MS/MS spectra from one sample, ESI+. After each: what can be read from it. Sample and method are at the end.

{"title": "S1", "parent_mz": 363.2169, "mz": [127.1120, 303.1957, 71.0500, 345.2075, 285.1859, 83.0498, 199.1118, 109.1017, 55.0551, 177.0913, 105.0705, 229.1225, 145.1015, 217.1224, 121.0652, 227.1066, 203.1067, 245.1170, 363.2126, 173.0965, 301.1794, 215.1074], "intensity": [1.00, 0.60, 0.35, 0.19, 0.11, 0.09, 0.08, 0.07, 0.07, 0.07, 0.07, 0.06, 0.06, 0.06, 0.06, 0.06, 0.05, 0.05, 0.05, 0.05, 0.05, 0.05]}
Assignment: Likely formula C21H30O5 ([M+H]+, ion C21H31O5+). (p = 0.73). Collision energy 27.5.
Peak assignments: 55.0551 C4H7+; 71.0500 C4H7O+; 83.0498 C5H7O+; 105.0705 C8H9+; 109.1017 C8H13+; 121.0652 C8H9O+; 127.1120 C8H15O+; 145.1015 C11H13+; 173.0965 C12H13O+; 177.0913 C11H13O2+; 199.1118 C14H15O+; 203.1067 C13H15O2+; 215.1074 C14H15O2+; 217.1224 C14H17O2+; 229.1225 C15H17O2+; 245.1170 C15H17O3+; 285.1859 C19H25O2+; 303.1957 C19H27O3+; 345.2075 C21H29O4+

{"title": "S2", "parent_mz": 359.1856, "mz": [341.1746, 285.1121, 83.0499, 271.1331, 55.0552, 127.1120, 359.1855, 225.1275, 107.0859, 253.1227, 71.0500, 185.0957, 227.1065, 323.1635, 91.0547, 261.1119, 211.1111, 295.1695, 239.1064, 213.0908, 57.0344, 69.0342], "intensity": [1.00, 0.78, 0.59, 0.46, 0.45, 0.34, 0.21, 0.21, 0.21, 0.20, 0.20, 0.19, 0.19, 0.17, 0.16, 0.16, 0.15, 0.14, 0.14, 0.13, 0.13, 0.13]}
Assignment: Likely formula C21H26O5 ([M+H]+, ion C21H27O5+). (p = 0.72). Collision energy 27.5.
Peak assignments: 55.0552 C4H7+; 57.0344 C3H5O+; 69.0342 C4H5O+; 71.0500 C4H7O+; 83.0499 C5H7O+; 91.0547 C7H7+; 107.0859 C8H11+; 127.1120 C8H15O+; 185.0957 C13H13O+; 213.0908 C14H13O2+; 225.1275 C16H17O+; 227.1065 C15H15O2+; 239.1064 C16H15O2+; 253.1227 C17H17O2+; 261.1119 C15H17O4+; 271.1331 C17H19O3+; 285.1121 C17H17O4+; 295.1695 C20H23O2+; 359.1855 precursor

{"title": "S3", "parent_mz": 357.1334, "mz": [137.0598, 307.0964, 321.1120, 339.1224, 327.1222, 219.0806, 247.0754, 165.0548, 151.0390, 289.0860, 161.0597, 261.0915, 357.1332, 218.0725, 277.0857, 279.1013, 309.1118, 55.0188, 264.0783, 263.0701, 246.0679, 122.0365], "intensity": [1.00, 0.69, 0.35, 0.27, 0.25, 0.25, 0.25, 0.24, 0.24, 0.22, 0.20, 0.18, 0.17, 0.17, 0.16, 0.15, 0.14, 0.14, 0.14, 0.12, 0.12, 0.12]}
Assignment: Likely formula C20H20O6 ([M+H]+, ion C20H21O6+). (p = 0.79). Collision energy 27.5.
Peak assignments: 55.0188 C3H3O+; 122.0365 C7H6O2+•; 137.0598 C8H9O2+; 151.0390 C8H7O3+; 161.0597 C10H9O2+; 165.0548 C9H9O3+; 218.0725 C16H10O+•; 219.0806 C16H11O+; 246.0679 C17H10O2+•; 247.0754 C17H11O2+; 261.0915 C18H13O2+; 263.0701 C17H11O3+; 264.0783 C17H12O3+•; 289.0860 C19H13O3+; 357.1332 precursor
Chance of each structure for C20H20O6 [M+H]+: Balanophonin, COc1cc(C2Oc3c(OC)cc(C=CC=O)cc3C2CO)ccc1O: 43%; COc1cc2c(cc1O)-c1c(OC)cc(C=CC=O)cc1C(CO)C2O: 4%; other: 53%

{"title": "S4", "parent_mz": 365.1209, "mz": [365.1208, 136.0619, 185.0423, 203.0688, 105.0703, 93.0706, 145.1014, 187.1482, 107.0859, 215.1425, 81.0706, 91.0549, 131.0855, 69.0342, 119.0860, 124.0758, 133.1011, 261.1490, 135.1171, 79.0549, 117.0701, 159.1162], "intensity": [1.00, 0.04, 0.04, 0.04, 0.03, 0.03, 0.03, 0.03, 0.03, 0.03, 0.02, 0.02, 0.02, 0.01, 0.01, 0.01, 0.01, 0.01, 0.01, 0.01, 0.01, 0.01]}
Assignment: Tentative composition C16H22NaO8+. (p = 0.83). Collision energy 27.5.
Peak assignments: 69.0342 C4H5O+; 79.0549 C6H7+; 81.0706 C6H9+; 91.0549 C7H7+; 93.0706 C7H9+; 105.0703 C8H9+; 107.0859 C8H11+; 117.0701 C9H9+; 119.0860 C9H11+; 131.0855 C10H11+; 133.1011 C10H13+; 135.1171 C10H15+; 145.1014 C11H13+; 185.0423 C6H10NaO5+; 203.0688 C10H12NaO3+; 365.1208 precursor

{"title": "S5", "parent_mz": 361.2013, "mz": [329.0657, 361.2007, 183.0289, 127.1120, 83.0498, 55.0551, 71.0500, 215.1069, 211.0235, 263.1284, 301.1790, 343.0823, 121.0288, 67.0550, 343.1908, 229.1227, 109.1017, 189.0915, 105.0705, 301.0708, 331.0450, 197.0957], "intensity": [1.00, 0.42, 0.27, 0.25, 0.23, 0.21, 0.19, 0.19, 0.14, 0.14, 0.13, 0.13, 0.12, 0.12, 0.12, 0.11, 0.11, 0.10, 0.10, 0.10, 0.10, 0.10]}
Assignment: The ion is C21H29O5+. (p = 0.99). Collision energy 27.5.
Peak assignments: 55.0551 C4H7+; 67.0550 C5H7+; 71.0500 C4H7O+; 83.0498 C5H7O+; 105.0705 C8H9+; 109.1017 C8H13+; 121.0288 C7H5O2+; 127.1120 C8H15O+; 183.0289 C8H7O5+; 189.0915 C12H13O2+; 197.0957 C14H13O+; 215.1069 C14H15O2+; 229.1227 C15H17O2+; 263.1284 C15H19O4+; 343.1908 C21H27O4+; 361.2007 precursor

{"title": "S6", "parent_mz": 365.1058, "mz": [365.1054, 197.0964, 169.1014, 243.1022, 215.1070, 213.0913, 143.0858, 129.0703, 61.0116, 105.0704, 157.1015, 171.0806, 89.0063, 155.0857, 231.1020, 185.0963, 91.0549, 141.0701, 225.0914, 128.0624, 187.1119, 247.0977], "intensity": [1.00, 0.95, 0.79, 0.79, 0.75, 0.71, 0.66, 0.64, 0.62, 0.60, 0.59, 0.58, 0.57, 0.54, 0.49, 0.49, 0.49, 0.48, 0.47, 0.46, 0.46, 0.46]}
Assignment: Tentative composition C18H21O6S+. (p = 0.63). Collision energy 27.5.
Peak assignments: 61.0116 C2H5S+; 89.0063 C3H5OS+; 91.0549 C7H7+; 105.0704 C8H9+; 128.0624 C10H8+•; 129.0703 C10H9+; 141.0701 C11H9+; 143.0858 C11H11+; 155.0857 C12H11+; 157.1015 C12H13+; 169.1014 C13H13+; 171.0806 C12H11O+; 185.0963 C13H13O+; 187.1119 C13H15O+; 197.0964 C14H13O+; 213.0913 C14H13O2+; 215.1070 C14H15O2+; 225.0914 C15H13O2+; 231.1020 C14H15O3+; 243.1022 C15H15O3+; 247.0977 C14H15O4+; 365.1054 precursor

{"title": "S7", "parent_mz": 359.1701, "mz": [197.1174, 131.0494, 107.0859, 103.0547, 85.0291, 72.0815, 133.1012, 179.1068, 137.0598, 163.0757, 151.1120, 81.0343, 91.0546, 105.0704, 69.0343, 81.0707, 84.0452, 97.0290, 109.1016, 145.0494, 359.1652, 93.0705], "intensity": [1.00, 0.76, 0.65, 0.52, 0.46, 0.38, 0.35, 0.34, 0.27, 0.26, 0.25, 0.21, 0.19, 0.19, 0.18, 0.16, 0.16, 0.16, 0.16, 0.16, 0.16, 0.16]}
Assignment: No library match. No confident formula. Mass differences fit C6H10O5 to 197.1174, C6H12O6 to 179.1068. Fragments with one fitting formula: 151.1120 C10H15O+, 133.1012 C10H13+, 109.1016 C8H13+, 107.0859 C8H11+, 105.0704 C8H9+, 103.0547 C8H7+, 97.0290 C5H5O2+, 93.0705 C7H9+, 91.0546 C7H7+, 85.0291 C4H5O2+. Collision energy 27.5.

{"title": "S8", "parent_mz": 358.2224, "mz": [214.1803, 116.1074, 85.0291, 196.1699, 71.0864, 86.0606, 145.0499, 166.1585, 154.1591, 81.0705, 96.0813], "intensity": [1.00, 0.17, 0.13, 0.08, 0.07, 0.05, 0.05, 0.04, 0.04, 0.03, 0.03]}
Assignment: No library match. Candidate ion formulas, none certain: C18H32NO6+, score 0.83. Assuming C18H32NO6+: fragment formulas: 214.1803 C12H24NO2+, 196.1699 C12H22NO+, 145.0499 C6H9O4+, 85.0291 C4H5O2+, 71.0864 C5H11+. Collision energy 27.5.

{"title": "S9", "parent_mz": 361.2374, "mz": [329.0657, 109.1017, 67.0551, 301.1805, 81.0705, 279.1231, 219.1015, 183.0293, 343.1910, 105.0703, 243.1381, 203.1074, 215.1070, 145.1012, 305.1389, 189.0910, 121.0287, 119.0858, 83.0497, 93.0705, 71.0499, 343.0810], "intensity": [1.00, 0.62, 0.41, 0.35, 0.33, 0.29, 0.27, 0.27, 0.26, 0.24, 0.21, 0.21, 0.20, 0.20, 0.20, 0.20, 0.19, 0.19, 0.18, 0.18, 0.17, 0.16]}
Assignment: Likely formula C22H32O4 ([M+H]+, ion C22H33O4+). (p = 0.84). Collision energy 27.5.
Peak assignments: 67.0551 C5H7+; 71.0499 C4H7O+; 81.0705 C6H9+; 83.0497 C5H7O+; 93.0705 C7H9+; 105.0703 C8H9+; 109.1017 C8H13+; 119.0858 C9H11+; 121.0287 C7H5O2+; 145.1012 C11H13+; 189.0910 C12H13O2+; 203.1074 C13H15O2+; 215.1070 C14H15O2+; 219.1015 C13H15O3+; 243.1381 C16H19O2+; 301.1805 C19H25O3+

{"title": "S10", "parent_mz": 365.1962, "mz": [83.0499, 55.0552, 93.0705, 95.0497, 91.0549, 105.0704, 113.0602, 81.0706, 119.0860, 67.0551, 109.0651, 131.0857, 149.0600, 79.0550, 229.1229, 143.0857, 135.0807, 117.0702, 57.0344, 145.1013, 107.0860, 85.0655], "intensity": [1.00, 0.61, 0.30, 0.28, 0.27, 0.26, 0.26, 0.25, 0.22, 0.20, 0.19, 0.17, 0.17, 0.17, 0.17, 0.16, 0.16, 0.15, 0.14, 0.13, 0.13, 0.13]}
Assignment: Likely formula C20H28O6 ([M+H]+, ion C20H29O6+). (p = 0.84). Collision energy 27.5.
Peak assignments: 55.0552 C4H7+; 57.0344 C3H5O+; 67.0551 C5H7+; 79.0550 C6H7+; 81.0706 C6H9+; 83.0499 C5H7O+; 85.0655 C5H9O+; 91.0549 C7H7+; 93.0705 C7H9+; 95.0497 C6H7O+; 105.0704 C8H9+; 107.0860 C8H11+; 109.0651 C7H9O+; 113.0602 C6H9O2+; 117.0702 C9H9+; 119.0860 C9H11+; 131.0857 C10H11+; 135.0807 C9H11O+; 143.0857 C11H11+; 145.1013 C11H13+; 149.0600 C9H9O2+; 229.1229 C15H17O2+

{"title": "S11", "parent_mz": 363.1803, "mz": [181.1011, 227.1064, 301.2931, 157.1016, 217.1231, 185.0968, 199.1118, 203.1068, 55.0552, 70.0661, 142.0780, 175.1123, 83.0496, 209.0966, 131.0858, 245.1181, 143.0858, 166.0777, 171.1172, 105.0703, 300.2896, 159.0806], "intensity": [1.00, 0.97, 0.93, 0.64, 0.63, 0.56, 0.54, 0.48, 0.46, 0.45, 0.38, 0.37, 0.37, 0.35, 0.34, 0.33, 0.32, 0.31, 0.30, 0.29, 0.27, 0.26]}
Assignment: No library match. No confident formula. Mass differences fit C6H10O4 to 217.1231. Fragments with one fitting formula: 171.1172 C13H15+, 157.1016 C12H13+, 143.0858 C11H11+, 131.0858 C10H11+, 105.0703 C8H9+, 83.0496 C5H7O+. Collision energy 27.5.

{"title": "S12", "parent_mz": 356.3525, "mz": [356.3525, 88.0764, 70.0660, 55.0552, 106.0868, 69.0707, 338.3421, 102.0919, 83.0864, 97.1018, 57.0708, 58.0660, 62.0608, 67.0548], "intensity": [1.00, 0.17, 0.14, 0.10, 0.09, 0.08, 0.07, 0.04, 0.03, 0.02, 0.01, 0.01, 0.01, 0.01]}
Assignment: [M+H]+ of C22H45NO2; probably n-oleyldiethanolamine, CCCCCCCCC=CCCCCCCCCN(CCO)CCO or a near isomer. (p = 0.72). Collision energy 27.5.
Peak assignments: 55.0552 C4H7+; 57.0708 C4H9+; 58.0660 C3H8N+; 69.0707 C5H9+; 70.0660 C4H8N+; 83.0864 C6H11+; 88.0764 C4H10NO+; 97.1018 C7H13+; 102.0919 C5H12NO+; 106.0868 C4H12NO2+; 338.3421 C22H44NO+; 356.3525 precursor
Chance of each structure for C22H45NO2 [M+H]+: n-oleyldiethanolamine, CCCCCCCCC=CCCCCCCCCN(CCO)CCO: 72%; other: 28%

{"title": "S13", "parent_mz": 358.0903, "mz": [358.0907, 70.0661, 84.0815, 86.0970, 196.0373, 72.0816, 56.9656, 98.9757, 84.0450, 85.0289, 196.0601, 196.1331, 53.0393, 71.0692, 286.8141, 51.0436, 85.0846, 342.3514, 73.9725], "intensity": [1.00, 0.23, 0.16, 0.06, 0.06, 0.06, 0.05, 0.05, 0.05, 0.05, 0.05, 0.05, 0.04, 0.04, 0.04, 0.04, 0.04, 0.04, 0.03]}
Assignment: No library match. No confident formula. Mass differences fit C6H10O5 to 196.0373. Fragments with one fitting formula: 86.0970 C5H12N+, 85.0289 C4H5O2+, 84.0815 C5H10N+, 84.0450 C4H6NO+. Collision energy 27.5.

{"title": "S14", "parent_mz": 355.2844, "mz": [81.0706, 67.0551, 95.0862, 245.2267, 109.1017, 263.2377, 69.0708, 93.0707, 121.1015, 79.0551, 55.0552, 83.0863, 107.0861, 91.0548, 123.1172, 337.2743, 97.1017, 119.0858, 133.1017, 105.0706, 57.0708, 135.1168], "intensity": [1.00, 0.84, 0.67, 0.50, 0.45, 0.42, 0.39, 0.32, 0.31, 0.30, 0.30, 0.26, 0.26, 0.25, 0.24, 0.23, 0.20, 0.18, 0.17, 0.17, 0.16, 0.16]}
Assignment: Likely formula C21H38O4 ([M+H]+, ion C21H39O4+). (p = 0.97). Collision energy 27.5.
Peak assignments: 55.0552 C4H7+; 57.0708 C4H9+; 67.0551 C5H7+; 69.0708 C5H9+; 79.0551 C6H7+; 81.0706 C6H9+; 83.0863 C6H11+; 91.0548 C7H7+; 93.0707 C7H9+; 95.0862 C7H11+; 97.1017 C7H13+; 105.0706 C8H9+; 107.0861 C8H11+; 109.1017 C8H13+; 119.0858 C9H11+; 121.1015 C9H13+; 123.1172 C9H15+; 133.1017 C10H13+; 135.1168 C10H15+; 245.2267 C18H29+; 263.2377 C18H31O+; 337.2743 C21H37O3+

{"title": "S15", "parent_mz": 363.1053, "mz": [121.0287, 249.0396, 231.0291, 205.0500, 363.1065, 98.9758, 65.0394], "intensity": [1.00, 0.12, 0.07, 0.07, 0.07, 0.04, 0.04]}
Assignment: Tentative composition C16H20NaO8+. (p = 0.57). Collision energy 27.5.
Peak assignments: 65.0394 C5H5+; 121.0287 C7H5O2+; 205.0500 C11H9O4+; 249.0396 C12H9O6+; 363.1065 precursor

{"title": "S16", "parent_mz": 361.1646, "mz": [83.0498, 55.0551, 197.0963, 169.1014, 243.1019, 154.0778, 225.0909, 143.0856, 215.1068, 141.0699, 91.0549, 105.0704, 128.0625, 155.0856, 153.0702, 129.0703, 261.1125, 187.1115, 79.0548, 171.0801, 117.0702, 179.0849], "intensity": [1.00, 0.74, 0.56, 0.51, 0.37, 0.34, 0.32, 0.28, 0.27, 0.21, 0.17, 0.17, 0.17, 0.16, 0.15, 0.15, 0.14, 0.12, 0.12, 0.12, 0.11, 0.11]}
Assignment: Likely formula C20H24O6 ([M+H]+, ion C20H25O6+). Likely class: Prenol lipids. (p = 0.82). Collision energy 27.5.
Peak assignments: 55.0551 C4H7+; 79.0548 C6H7+; 83.0498 C5H7O+; 91.0549 C7H7+; 105.0704 C8H9+; 117.0702 C9H9+; 128.0625 C10H8+•; 129.0703 C10H9+; 141.0699 C11H9+; 143.0856 C11H11+; 153.0702 C12H9+; 154.0778 C12H10+•; 155.0856 C12H11+; 169.1014 C13H13+; 171.0801 C12H11O+; 187.1115 C13H15O+; 197.0963 C14H13O+; 215.1068 C14H15O2+; 225.0909 C15H13O2+; 243.1019 C15H15O3+; 261.1125 C15H17O4+

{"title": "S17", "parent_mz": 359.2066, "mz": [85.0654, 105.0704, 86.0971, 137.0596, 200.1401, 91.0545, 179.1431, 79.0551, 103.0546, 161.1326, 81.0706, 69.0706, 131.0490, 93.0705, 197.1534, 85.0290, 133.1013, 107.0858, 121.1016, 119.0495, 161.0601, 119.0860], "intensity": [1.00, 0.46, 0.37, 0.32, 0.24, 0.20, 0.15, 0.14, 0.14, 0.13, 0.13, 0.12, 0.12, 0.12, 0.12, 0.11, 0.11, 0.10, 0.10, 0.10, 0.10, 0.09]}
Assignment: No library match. No confident formula. Mass differences fit C6H10O5 to 197.1534, C6H12O6 to 179.1431. Fragments with one fitting formula: 161.1326 C12H17+, 133.1013 C10H13+, 121.1016 C9H13+, 119.0860 C9H11+, 107.0858 C8H11+, 105.0704 C8H9+, 103.0546 C8H7+, 93.0705 C7H9+, 91.0545 C7H7+, 86.0971 C5H12N+, 85.0654 C5H9O+, 85.0290 C4H5O2+, 81.0706 C6H9+. Collision energy 27.5.

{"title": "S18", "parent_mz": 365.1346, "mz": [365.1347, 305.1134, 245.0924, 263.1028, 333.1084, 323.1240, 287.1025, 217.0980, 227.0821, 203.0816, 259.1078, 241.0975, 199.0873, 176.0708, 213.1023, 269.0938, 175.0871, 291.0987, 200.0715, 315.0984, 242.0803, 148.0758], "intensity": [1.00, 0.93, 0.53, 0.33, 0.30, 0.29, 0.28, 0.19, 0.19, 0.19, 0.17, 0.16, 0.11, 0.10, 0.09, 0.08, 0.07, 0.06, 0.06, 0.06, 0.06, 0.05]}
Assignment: Likely formula C17H20N2O7 ([M+H]+, ion C17H21N2O7+). (p = 0.87). Collision energy 27.5.
Peak assignments: 148.0758 C9H10NO+; 175.0871 C10H11N2O+; 176.0708 C10H10NO2+; 199.0873 C12H11N2O+; 200.0715 C12H10NO2+; 203.0816 C11H11N2O2+; 213.1023 C13H13N2O+; 217.0980 C12H13N2O2+; 227.0821 C13H11N2O2+; 241.0975 C14H13N2O2+; 245.0924 C13H13N2O3+; 259.1078 C14H15N2O3+; 263.1028 C13H15N2O4+; 269.0938 C15H13N2O3+; 291.0987 C14H15N2O5+; 305.1134 C15H17N2O5+; 315.0984 C16H15N2O5+; 323.1240 C15H19N2O6+; 333.1084 C16H17N2O6+; 365.1347 precursor

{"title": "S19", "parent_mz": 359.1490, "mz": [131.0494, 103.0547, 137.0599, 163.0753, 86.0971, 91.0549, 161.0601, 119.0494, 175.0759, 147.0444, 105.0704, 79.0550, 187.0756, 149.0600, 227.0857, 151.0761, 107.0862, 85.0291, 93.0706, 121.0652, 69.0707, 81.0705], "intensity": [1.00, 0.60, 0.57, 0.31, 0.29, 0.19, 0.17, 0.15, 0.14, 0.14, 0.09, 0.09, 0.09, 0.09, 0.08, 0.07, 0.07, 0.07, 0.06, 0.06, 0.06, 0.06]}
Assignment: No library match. No confident formula. Fragments with one fitting formula: 151.0761 C9H11O2+, 121.0652 C8H9O+, 107.0862 C8H11+, 105.0704 C8H9+, 103.0547 C8H7+, 93.0706 C7H9+, 91.0549 C7H7+, 86.0971 C5H12N+, 85.0291 C4H5O2+, 81.0705 C6H9+. Collision energy 27.5.

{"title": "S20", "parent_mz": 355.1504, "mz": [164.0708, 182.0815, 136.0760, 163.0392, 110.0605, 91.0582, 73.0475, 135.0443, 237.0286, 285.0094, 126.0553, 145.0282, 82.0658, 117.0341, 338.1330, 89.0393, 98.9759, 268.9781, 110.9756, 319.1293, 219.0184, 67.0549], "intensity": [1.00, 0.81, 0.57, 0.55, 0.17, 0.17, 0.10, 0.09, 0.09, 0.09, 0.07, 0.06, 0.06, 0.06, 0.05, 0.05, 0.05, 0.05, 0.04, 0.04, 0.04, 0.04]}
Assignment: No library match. Candidate ion formulas, none certain: C16H23N2O7+, score 0.63. The first would be C16H22N2O7 as [M+H]+. Assuming C16H23N2O7+: fragment formulas: 319.1293 C16H19N2O5+, 182.0815 C9H12NO3+, 164.0708 C9H10NO2+, 163.0392 C9H7O3+, 145.0282 C9H5O2+, 136.0760 C8H10NO+, 135.0443 C8H7O2+, 126.0553 C6H8NO2+, 117.0341 C8H5O+, 110.0605 C6H8NO+, 89.0393 C7H5+, 82.0658 C5H8N+. Collision energy 27.5.

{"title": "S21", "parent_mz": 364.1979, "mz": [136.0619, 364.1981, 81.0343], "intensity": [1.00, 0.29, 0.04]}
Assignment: Tentative composition C17H26N5O4+. (p = 0.66). Collision energy 27.5.
Peak assignments: 136.0619 C5H6N5+; 364.1981 precursor

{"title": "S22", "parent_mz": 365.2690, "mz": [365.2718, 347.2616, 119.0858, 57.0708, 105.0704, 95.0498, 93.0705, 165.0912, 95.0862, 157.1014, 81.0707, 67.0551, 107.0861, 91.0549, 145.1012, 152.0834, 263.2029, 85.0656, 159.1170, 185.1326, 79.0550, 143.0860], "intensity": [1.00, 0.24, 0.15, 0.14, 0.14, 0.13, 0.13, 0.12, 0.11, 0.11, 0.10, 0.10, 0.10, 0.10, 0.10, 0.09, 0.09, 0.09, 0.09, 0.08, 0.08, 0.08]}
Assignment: Likely formula C22H36O4 ([M+H]+, ion C22H37O4+). (p = 0.98). Collision energy 27.5.
Peak assignments: 57.0708 C4H9+; 67.0551 C5H7+; 79.0550 C6H7+; 81.0707 C6H9+; 85.0656 C5H9O+; 91.0549 C7H7+; 93.0705 C7H9+; 95.0498 C6H7O+; 95.0862 C7H11+; 105.0704 C8H9+; 107.0861 C8H11+; 119.0858 C9H11+; 143.0860 C11H11+; 145.1012 C11H13+; 152.0834 C9H12O2+•; 157.1014 C12H13+; 159.1170 C12H15+; 165.0912 C10H13O2+; 185.1326 C14H17+; 365.2718 precursor

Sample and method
Organism listed for the study: Helianthus annuus
Acquired on: Q Exactive
Data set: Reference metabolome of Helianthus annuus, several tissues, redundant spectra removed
